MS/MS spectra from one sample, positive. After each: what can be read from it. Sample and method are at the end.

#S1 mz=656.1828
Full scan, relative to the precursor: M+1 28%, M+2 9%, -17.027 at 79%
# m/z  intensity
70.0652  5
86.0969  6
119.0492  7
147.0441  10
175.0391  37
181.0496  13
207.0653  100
Ion C28H34NO17+, likely [M+NH4]+ of C28H30O17; structure open. Likely class: Organooxygen compounds. Observed at 9.2 min. CE 30.
Peak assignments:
207.0653 C11H11O4+
181.0496 C9H9O4+
175.0391 C10H7O3+
147.0441 C9H7O2+
119.0492 C8H7O+

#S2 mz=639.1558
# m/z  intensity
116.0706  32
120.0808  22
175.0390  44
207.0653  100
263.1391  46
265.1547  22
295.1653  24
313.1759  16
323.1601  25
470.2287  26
By mass alone: 120.0808 C8H10N+, 116.0706 C5H10NO2+. The spectrum may be mixed. Observed at 9.2 min. CE 30.

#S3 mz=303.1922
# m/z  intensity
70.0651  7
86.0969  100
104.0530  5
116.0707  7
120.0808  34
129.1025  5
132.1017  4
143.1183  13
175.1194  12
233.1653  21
Ranked ion formulas (unconfirmed): C14H27N2O5+ 0.17. By mass alone: 143.1183 C7H15N2O+, 129.1025 C6H13N2O+, 116.0707 C5H10NO2+, 86.0969 C5H12N+, 70.0651 C4H8N+. Observed at 9.2 min. CE 30.

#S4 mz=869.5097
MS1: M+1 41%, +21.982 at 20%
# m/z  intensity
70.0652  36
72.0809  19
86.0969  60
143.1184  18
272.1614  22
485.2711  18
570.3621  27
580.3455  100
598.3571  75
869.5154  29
By mass alone: 143.1184 C7H15N2O+, 86.0969 C5H12N+, 72.0809 C4H10N+, 70.0652 C4H8N+. Observed at 9.2 min. CE 30.

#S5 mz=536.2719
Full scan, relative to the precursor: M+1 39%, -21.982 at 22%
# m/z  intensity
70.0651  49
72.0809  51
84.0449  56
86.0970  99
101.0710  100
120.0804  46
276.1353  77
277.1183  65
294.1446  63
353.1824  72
Ion C25H38N5O8+, likely [M+H]+ of C25H37N5O8; structure open. Observed at 9.2 min. CE 30.
Peak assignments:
353.1824 C16H25N4O5+
294.1446 C14H20N3O4+
277.1183 C14H17N2O4+
276.1353 C14H18N3O3+
120.0804 C8H10N+
101.0710 C4H9N2O+
86.0970 C5H12N+
84.0449 C4H6NO+
72.0809 C4H10N+
70.0651 C4H8N+
Candidates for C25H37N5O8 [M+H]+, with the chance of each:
0.15 CC(C)CC(NC(=O)C(N)CCC(=O)O)C(=O)NC(CCC(N)=O)C(=O)NC(Cc1ccccc1)C(=O)O (in silico)
0.85 not listed

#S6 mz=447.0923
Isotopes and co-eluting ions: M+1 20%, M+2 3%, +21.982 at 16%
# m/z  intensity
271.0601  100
Ion C21H19O11+, likely [M+H]+ of C21H18O11; structure open. Observed at 9.2 min. CE 30.
Peak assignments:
271.0601 C15H11O5+

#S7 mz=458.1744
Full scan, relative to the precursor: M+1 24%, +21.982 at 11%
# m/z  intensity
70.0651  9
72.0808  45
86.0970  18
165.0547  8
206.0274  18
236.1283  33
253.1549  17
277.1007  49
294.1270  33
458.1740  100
Ranked ion formulas (unconfirmed): C23H28N3O5S+ 0.78. If right, neutral C23H27N3O5S, [M+H]+. Under C23H28N3O5S+: main product ions: 253.1549 C13H21N2O3+, 236.1283 C13H18NO3+, 206.0274 C10H8NO2S+, 165.0547 C9H9O3+, 86.0970 C5H12N+, 72.0808 C4H10N+, 70.0651 C4H8N+. Observed at 9.2 min. CE 30.

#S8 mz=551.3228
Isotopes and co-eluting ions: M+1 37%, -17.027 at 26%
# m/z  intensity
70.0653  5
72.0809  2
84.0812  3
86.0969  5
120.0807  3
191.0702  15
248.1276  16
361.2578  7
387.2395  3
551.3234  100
Ion C31H43N4O5+, likely [M+H]+ of C31H42N4O5; structure open. Observed at 9.2 min. CE 30.
Peak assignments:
551.3234 precursor
387.2395 C21H31N4O3+
248.1276 C14H18NO3+
191.0702 C11H11O3+
120.0807 C8H10N+
86.0969 C5H12N+
84.0812 C5H10N+
72.0809 C4H10N+
70.0653 C4H8N+
Candidates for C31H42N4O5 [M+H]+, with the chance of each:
0.12 COc1ccc(C=CC(=O)N2CCCCN(C=O)CCCNC(c3ccccc3)CC(=O)NCCC2)cc1OC (in silico)
0.88 not listed

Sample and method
Acquired on: Thermo Q Exactive Orbitrap
Sample metadata: run type: pooled QC; material: Feces; chromatography: Reversed phase; Thermo Hypersil GOLD aQ (100 x 2.1mm,1.9um)
Data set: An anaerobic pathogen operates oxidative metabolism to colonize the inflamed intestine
